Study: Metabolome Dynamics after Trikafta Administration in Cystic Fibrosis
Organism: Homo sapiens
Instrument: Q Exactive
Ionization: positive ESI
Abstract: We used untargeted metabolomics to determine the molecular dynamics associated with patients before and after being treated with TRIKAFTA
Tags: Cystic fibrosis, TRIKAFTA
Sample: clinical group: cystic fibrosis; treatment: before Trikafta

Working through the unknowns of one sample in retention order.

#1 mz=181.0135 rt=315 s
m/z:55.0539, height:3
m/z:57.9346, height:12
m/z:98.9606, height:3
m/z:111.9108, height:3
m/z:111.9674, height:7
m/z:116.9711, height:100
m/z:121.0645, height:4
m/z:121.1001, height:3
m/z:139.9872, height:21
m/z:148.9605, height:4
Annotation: Reads as inorganic or metal-containing ion.

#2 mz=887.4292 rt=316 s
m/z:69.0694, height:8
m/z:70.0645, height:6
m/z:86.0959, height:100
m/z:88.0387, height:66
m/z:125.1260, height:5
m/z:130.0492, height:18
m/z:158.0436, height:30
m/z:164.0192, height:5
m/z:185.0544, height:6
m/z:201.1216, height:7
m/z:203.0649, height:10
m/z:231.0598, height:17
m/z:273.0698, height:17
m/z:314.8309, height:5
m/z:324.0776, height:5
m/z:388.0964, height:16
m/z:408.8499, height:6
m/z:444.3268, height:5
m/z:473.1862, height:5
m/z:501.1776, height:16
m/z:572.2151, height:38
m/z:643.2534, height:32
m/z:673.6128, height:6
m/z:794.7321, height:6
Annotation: Ion C38H63N8O16+, likely [M+H]+ of C38H62N8O16; structure open. Likely class: Carboxylic acids and derivatives.
Peaks: 69.0694 = C5H9+; 70.0645 = C4H8N+; 86.0959 = C5H12N+; 88.0387 = C3H6NO2+; 130.0492 = C5H8NO3+; 158.0436 = C6H8NO4+; 185.0544 = C7H9N2O4+; 201.1216 = C9H17N2O3+; 203.0649 = C7H11N2O5+

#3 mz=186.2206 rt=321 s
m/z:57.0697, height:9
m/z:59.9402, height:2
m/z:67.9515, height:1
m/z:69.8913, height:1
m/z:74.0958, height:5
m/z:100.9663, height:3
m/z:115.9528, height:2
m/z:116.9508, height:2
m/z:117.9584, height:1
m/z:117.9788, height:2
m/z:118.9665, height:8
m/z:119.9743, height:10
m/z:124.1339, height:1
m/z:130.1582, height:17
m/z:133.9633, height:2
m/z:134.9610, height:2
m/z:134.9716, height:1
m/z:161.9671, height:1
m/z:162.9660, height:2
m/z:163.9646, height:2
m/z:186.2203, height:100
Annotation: The ion is C12H28N+.

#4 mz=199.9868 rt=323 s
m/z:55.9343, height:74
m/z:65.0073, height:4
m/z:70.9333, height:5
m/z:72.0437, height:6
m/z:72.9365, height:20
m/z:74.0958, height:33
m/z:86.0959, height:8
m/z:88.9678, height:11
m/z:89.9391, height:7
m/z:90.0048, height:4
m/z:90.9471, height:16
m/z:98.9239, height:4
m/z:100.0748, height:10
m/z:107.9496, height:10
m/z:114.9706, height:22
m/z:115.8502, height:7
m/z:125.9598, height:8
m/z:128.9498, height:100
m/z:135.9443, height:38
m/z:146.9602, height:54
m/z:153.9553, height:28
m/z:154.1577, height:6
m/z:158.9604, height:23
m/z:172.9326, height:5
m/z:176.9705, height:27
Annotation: Reads as inorganic or metal-containing ion.

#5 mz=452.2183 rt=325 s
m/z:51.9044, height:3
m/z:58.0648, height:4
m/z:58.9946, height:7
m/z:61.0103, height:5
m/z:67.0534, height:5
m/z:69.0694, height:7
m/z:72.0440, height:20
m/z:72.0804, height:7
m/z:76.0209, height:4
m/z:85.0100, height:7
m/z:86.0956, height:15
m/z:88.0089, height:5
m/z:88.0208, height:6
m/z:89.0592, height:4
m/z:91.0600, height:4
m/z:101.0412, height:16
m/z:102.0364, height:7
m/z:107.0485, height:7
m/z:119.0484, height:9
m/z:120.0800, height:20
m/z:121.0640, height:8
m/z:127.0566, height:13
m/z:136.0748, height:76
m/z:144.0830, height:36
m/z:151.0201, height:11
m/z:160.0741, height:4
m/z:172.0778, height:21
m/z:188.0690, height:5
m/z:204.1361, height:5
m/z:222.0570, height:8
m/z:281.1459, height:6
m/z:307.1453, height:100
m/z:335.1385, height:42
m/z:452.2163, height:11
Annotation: Tentative formulas, best first: C22H34N3O5S+ (score 0.31, explains 100%). Small ions: 136.0748 C8H10NO+, 121.0640 C8H9O+, 120.0800 C8H10N+, 107.0485 C7H7O+, 86.0956 C5H12N+, 72.0804 C4H10N+, 72.0440 C3H6NO+, 69.0694 C5H9+, 67.0534 C5H7+. Commonly read as 136.0748 (tyrosine immonium), 120.0800 (phenylalanine immonium), though other structures fit.

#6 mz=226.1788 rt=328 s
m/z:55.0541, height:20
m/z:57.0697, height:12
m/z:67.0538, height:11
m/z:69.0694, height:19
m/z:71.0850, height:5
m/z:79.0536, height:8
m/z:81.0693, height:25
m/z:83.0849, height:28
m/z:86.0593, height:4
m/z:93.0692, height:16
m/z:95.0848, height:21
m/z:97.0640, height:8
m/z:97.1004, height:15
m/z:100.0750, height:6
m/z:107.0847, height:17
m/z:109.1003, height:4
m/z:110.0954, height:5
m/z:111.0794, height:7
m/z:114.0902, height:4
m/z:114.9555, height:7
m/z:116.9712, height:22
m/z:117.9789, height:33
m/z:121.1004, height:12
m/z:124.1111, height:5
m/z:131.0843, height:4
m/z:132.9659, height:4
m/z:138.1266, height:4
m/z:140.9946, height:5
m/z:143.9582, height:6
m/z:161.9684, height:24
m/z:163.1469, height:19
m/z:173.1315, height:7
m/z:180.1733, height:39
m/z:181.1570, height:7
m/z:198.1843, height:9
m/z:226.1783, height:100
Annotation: Ion formula probably C13H24NO2+.
Peaks: 55.0541 = C4H7+ (loss of C9H17NO2); 57.0697 = C4H9+ (loss of C9H15NO2); 67.0538 = C5H7+ (loss of C8H17NO2); 69.0694 = C5H9+ (loss of C8H15NO2); 71.0850 = C5H11+ (loss of C8H13NO2); 79.0536 = C6H7+ (loss of C7H17NO2); 81.0693 = C6H9+ (loss of C7H15NO2); 83.0849 = C6H11+ (loss of C7H13NO2); 86.0593 = C4H8NO+ (loss of C9H16O); 93.0692 = C7H9+ (loss of C6H15NO2); 95.0848 = C7H11+ (loss of C6H13NO2); 97.0640 = C6H9O+ (loss of C7H15NO); 97.1004 = C7H13+ (loss of C6H11NO2); 100.0750 = C5H10NO+ (loss of C8H14O); 107.0847 = C8H11+ (loss of C5H13NO2); 109.1003 = C8H13+ (loss of C5H11NO2); 110.0954 = C7H12N+ (loss of C6H12O2); 111.0794 = C7H11O+ (loss of C6H13NO); 114.0902 = C6H12NO+ (loss of C7H12O); 121.1004 = C9H13+ (loss of C4H11NO2); 124.1111 = C8H14N+ (loss of C5H10O2); 131.0843 = C10H11+ (loss of C3H13NO2); 138.1266 = C9H16N+ (loss of C4H8O2); 163.1469 = C12H19+ (loss of CH5NO2); 173.1315 = C13H17+ (loss of 2 H2O + NH3); 180.1733 = C12H22N+ (loss of CH2O2); 181.1570 = C12H21O+ (loss of CH3NO); 198.1843 = C12H24NO+ (loss of CO); 226.1783 = precursor

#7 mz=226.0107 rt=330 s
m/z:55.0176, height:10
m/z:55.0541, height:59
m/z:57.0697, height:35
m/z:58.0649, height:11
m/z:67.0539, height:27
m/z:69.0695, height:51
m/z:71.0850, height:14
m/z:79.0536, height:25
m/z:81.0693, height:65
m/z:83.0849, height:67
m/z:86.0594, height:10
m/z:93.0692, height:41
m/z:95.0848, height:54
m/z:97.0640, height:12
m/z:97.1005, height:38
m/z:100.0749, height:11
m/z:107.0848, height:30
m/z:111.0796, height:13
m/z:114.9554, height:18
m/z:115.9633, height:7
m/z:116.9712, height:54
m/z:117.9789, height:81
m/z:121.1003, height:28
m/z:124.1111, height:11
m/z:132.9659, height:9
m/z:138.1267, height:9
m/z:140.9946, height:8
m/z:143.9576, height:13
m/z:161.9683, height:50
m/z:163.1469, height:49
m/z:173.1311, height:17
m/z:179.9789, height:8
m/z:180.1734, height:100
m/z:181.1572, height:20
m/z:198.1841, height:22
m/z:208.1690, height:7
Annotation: Reads as inorganic or metal-containing ion. This scan alone may not settle the call.

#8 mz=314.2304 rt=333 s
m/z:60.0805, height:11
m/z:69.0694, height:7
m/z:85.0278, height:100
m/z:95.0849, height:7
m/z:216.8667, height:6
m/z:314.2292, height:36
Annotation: Ion formula probably C17H32NO4+. Likely class: Fatty Acyls.
Peaks: 60.0805 = C3H10N+; 69.0694 = C5H9+; 85.0278 = C4H5O2+; 95.0849 = C7H11+; 314.2292 = precursor

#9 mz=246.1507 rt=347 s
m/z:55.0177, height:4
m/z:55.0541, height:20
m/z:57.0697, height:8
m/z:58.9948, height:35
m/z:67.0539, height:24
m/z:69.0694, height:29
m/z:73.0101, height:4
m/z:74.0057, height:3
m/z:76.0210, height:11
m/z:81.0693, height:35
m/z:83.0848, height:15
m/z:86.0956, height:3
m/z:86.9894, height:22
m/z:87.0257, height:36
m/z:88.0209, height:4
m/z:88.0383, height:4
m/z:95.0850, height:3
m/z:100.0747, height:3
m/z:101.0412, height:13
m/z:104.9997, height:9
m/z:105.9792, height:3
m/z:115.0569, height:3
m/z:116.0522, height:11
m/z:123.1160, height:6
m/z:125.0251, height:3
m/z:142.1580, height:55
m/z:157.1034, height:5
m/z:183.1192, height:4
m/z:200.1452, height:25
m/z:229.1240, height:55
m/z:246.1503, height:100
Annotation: Likely 2-octyl-1,3-thiazolidine-4-carboxylic acid, CCCCCCCCC1NC(C(=O)O)CS1 (C12H23NO2S, [M+H]+). Likely class: Carboxylic acids and derivatives.
Structure candidates for C12H23NO2S [M+H]+, most likely first: 0.70 2-octyl-1,3-thiazolidine-4-carboxylic acid, CCCCCCCCC1NC(C(=O)O)CS1; 0.30 not listed
Peaks: 55.0177 = C3H3O+ (loss of C9H21NOS); 55.0541 = C4H7+ (loss of C8H17NO2S); 57.0697 = C4H9+ from *CCCC; 58.9948 = C2H3S+ (loss of C10H21NO2); 67.0539 = C5H7+ (loss of C7H17NO2S); 69.0694 = C5H9+ (loss of C7H15NO2S); 73.0101 = C3H5S+ (loss of C9H19NO2); 74.0057 = C2H4NS+ (loss of C10H20O2); 76.0210 = C2H6NS+ (loss of C10H18O2); 81.0693 = C6H9+ (loss of C6H15NO2S); 83.0848 = C6H11+ (loss of C6H13NO2S); 86.0956 = C5H12N+ (loss of C7H12O2S); 86.9894 = C3H3OS+ (loss of C9H21NO); 87.0257 = C4H7S+ (loss of C8H17NO2); 88.0209 = C3H6NS+ (loss of C9H18O2); 88.0383 = C3H6NO2+ (loss of C9H18S); 95.0850 = C7H11+ (loss of C5H13NO2S); 100.0747 = C5H10NO+ (loss of C7H14OS); 101.0412 = C5H9S+ (loss of C7H15NO2); 104.9997 = C3H5O2S+ (loss of C9H19N); 115.0569 = C6H11S+ (loss of C6H13NO2); 116.0522 = C5H10NS+ (loss of C7H14O2); 123.1160 = C9H15+ (loss of C3H9NO2S); 142.1580 = C9H20N+ (loss of C3H4O2S); 157.1034 = C9H17S+ (loss of C3H7NO2); 183.1192 = C11H19S+ (loss of CH5NO2); 200.1452 = C11H22NS+ (loss of CH2O2); 229.1240 = C12H21O2S+ (loss of NH3); 246.1503 = precursor

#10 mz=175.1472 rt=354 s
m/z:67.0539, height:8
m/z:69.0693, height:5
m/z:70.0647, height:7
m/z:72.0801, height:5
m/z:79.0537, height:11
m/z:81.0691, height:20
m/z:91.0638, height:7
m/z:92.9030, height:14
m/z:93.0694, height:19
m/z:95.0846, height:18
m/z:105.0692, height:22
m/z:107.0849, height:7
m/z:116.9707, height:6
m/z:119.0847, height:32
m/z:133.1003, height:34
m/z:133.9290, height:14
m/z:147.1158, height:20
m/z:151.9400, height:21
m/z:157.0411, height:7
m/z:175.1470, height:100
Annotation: Losses from the precursor: C2H4 to 147.1158, C3H6 to 133.1003, C4H8 to 119.0847, C5H8 to 107.0849. Small ions: 147.1158 C11H15+, 133.1003 C10H13+, 119.0847 C9H11+, 107.0849 C8H11+, 105.0692 C8H9+, 95.0846 C7H11+, 93.0694 C7H9+, 81.0691 C6H9+, 79.0537 C6H7+, 69.0693 C5H9+, 67.0539 C5H7+.

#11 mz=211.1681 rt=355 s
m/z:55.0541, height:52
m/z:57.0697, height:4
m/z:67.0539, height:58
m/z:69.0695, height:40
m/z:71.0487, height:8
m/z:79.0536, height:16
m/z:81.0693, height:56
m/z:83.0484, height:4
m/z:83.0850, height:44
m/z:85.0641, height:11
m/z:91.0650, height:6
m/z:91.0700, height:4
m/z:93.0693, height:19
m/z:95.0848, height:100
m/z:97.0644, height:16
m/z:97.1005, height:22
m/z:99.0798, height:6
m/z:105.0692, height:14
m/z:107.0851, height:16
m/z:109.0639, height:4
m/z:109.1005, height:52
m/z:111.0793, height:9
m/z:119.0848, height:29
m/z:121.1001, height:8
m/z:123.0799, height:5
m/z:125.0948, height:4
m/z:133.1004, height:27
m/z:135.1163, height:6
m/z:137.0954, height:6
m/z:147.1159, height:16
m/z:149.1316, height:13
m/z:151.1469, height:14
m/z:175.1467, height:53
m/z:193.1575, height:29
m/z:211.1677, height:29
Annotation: Likely the lipid FA 13:1;O (C13H24O3, [M+H-H2O]+).
Peaks: 55.0541 = C4H7+ (loss of C9H16O2); 57.0697 = C4H9+ (loss of C9H14O2); 67.0539 = C5H7+ (loss of C8H16O2); 69.0695 = C5H9+ (loss of C8H14O2); 71.0487 = C4H7O+ (loss of C9H16O); 79.0536 = C6H7+ (loss of C7H16O2); 81.0693 = C6H9+ (loss of C7H14O2); 83.0850 = C6H11+ (loss of C7H12O2); 85.0641 = C5H9O+ (loss of C8H14O); 93.0693 = C7H9+ (loss of C6H14O2); 95.0848 = C7H11+ (loss of C6H12O2); 97.0644 = C6H9O+ (loss of C7H14O); 97.1005 = C7H13+ (loss of C6H10O2); 99.0798 = C6H11O+ (loss of C7H12O); 105.0692 = C8H9+ (loss of C5H14O2); 107.0851 = C8H11+ (loss of C5H12O2); 109.1005 = C8H13+ (loss of C5H10O2); 111.0793 = C7H11O+ (loss of C6H12O); 121.1001 = C9H13+ (loss of C4H10O2); 123.0799 = C8H11O+ (loss of C5H12O); 133.1004 = C10H13+ (loss of C3H10O2); 135.1163 = C10H15+ (loss of C3H8O2); 137.0954 = C9H13O+ (loss of C4H10O); 147.1159 = C11H15+ (loss of C2H8O2); 149.1316 = C11H17+ (loss of C2H6O2); 151.1469 = C11H19+ (loss of C2H4O2); 175.1467 = C13H19+ (loss of 2 H2O); 193.1575 = C13H21O+ (loss of H2O); 211.1677 = precursor

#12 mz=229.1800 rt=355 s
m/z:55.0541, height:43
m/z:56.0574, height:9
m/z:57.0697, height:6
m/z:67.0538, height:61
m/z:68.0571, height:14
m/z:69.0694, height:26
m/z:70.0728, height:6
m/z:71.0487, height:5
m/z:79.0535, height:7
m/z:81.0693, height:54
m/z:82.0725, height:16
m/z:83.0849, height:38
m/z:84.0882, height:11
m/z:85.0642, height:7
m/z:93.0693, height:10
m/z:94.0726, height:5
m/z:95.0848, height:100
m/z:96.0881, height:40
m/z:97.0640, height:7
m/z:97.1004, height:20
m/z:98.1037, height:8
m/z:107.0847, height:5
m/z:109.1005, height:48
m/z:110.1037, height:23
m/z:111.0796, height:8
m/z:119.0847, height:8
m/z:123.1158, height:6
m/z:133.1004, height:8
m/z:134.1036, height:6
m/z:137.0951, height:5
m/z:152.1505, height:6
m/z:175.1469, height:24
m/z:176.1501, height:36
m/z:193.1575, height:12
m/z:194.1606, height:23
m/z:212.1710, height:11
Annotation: Small ions: 123.1158 C9H15+, 111.0796 C7H11O+, 109.1005 C8H13+, 97.1004 C7H13+, 95.0848 C7H11+, 85.0642 C5H9O+, 83.0849 C6H11+, 81.0693 C6H9+, 69.0694 C5H9+, 67.0538 C5H7+, 57.0697 C4H9+, 55.0541 C4H7+.

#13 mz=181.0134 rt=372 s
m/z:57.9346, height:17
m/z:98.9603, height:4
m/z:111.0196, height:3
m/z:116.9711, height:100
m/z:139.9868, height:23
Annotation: Reads as inorganic or metal-containing ion.

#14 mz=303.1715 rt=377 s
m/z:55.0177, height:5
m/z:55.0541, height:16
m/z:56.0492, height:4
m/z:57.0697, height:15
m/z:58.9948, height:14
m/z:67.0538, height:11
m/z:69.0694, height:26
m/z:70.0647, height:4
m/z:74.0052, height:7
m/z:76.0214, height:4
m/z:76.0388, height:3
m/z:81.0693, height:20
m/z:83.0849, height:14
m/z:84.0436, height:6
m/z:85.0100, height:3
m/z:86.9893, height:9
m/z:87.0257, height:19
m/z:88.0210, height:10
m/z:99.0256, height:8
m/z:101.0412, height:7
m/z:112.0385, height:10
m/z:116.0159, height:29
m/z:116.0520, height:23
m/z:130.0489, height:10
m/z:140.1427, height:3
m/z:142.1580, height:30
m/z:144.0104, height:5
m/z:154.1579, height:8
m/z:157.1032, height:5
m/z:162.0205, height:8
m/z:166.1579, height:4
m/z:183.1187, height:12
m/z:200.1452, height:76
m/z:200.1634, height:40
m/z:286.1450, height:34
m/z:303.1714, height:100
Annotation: Likely 2-[(2-octyl-1,3-thiazolidine-4-carbonyl)amino]acetic acid, CCCCCCCCC1NC(C(=O)NCC(=O)O)CS1 or a close isomer (C14H26N2O3S, [M+H]+). Likely class: Carboxylic acids and derivatives.
Structure candidates for C14H26N2O3S [M+H]+, most likely first: 0.71 2-[(2-octyl-1,3-thiazolidine-4-carbonyl)amino]acetic acid, CCCCCCCCC1NC(C(=O)NCC(=O)O)CS1; 0.29 not listed
Peaks: 55.0177 = C3H3O+; 55.0541 = C4H7+; 56.0492 = C3H6N+; 57.0697 = C4H9+; 58.9948 = C2H3S+; 67.0538 = C5H7+; 69.0694 = C5H9+; 70.0647 = C4H8N+; 74.0052 = C2H4NS+; 76.0214 = C2H6NS+; 76.0388 = C2H6NO2+; 81.0693 = C6H9+; 83.0849 = C6H11+; 84.0436 = C4H6NO+; 85.0100 = C4H5S+; 86.9893 = C3H3OS+; 87.0257 = C4H7S+; 88.0210 = C3H6NS+; 99.0256 = C5H7S+; 101.0412 = C5H9S+; 112.0385 = C5H6NO2+ (loss of C9H21NOS); 116.0159 = C4H6NOS+ (loss of C10H21NO2); 116.0520 = C5H10NS+ (loss of C9H17NO3); 130.0489 = C5H8NO3+ (loss of C9H19NS); 140.1427 = C9H18N+ (loss of C5H9NO3S); 142.1580 = C9H20N+ (loss of C5H7NO3S); 144.0104 = C5H6NO2S+ (loss of C9H21NO); 154.1579 = C10H20N+ (loss of C4H7NO3S); 157.1032 = C9H17S+ (loss of C5H10N2O3); 162.0205 = C5H8NO3S+ (loss of C9H19N); 166.1579 = C11H20N+ (loss of C3H7NO3S); 183.1187 = C11H19S+ (loss of C3H8N2O3); 200.1452 = C11H22NS+ (loss of C3H5NO3); 200.1634 = C11H22NO2+ (loss of C3H5NOS); 286.1450 = C14H24NO3S+ (loss of NH3); 303.1714 = precursor

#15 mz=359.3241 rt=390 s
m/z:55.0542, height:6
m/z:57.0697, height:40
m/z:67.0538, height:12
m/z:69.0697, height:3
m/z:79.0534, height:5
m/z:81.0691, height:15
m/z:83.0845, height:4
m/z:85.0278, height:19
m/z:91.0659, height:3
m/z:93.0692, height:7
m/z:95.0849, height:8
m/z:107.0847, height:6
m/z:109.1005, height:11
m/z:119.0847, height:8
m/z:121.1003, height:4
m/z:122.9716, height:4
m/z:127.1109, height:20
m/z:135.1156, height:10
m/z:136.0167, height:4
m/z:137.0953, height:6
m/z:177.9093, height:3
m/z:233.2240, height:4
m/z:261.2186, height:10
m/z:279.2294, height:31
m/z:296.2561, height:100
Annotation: Ion formula probably C20H43N2O3+. The call may need more than this one scan.
Peaks: 55.0542 = C4H7+; 57.0697 = C4H9+; 67.0538 = C5H7+; 79.0534 = C6H7+; 81.0691 = C6H9+; 83.0845 = C6H11+; 85.0278 = C4H5O2+; 93.0692 = C7H9+; 95.0849 = C7H11+; 107.0847 = C8H11+; 109.1005 = C8H13+; 119.0847 = C9H11+; 127.1109 = C8H15O+; 135.1156 = C10H15+; 137.0953 = C9H13O+; 233.2240 = C17H29+ (loss of C3H14N2O3); 296.2561 = C18H34NO2+ (loss of C2H9NO)

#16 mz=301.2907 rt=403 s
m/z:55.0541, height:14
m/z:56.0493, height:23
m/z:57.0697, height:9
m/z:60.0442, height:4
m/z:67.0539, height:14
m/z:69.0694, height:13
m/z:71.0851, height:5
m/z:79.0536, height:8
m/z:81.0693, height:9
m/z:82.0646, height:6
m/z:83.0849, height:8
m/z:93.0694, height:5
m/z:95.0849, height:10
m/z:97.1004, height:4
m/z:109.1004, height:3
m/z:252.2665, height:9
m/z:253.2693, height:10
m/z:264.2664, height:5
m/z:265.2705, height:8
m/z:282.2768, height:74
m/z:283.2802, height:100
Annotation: Ion C18H38NO2+, likely [M+H]+ of C18H37NO2; structure open. The selected precursor is its M+1 isotope peak.
